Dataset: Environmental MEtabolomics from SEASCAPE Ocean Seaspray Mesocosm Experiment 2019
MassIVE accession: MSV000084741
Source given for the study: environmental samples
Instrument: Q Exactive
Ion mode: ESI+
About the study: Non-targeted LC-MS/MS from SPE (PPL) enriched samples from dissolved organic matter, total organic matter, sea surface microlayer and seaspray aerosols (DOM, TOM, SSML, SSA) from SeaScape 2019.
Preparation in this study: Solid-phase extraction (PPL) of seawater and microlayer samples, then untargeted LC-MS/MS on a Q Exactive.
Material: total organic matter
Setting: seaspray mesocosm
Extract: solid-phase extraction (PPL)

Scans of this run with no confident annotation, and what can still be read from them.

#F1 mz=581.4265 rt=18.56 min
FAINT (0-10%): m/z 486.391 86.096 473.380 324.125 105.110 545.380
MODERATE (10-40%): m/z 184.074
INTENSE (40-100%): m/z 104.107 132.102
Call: Ion formula C30H61O10+; adduct and structure open. This scan alone may not settle the call. Some main peaks are unassigned, so the spectrum may be mixed.

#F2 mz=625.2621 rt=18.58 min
FAINT (0-10%): m/z 305.101 [C14H18NaO6+] 510.195 351.187 104.107 115.087 125.060 [C7H9O2+] 607.039
MODERATE (10-40%): m/z 539.189 [C27H32NaO10+ loss of C5H10O] 184.073 [C9H12O4+•] 321.171 149.024 [C8H5O3+] 373.165 [C21H25O6+]
INTENSE (40-100%): m/z 509.179 [C26H30NaO9+]
Call: C32H42NaO11+; most likely C32H42O11 as [M+Na]+. No structure assigned.

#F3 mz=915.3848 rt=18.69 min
FAINT (0-10%): m/z 213.074 [C8H14NaO5+] 539.227 553.243 [C29H38NaO9+] 557.238 149.022 177.858 335.663 104.107 241.814 78.013
MODERATE (10-40%): m/z 195.064 [C8H12NaO4+] 295.116 [C13H20NaO6+] 381.152 [C17H26NaO8+] 453.173 [C20H30NaO10+] 299.111 [C12H20NaO7+] 467.189 [C21H32NaO10+] 385.149 [C18H25O9+] 209.079 [C9H14NaO4+] 471.185
INTENSE (40-100%): m/z 281.100 [C12H18NaO6+] 367.137 [C16H24NaO8+]
Call: Tentative composition C41H64NaO21+.
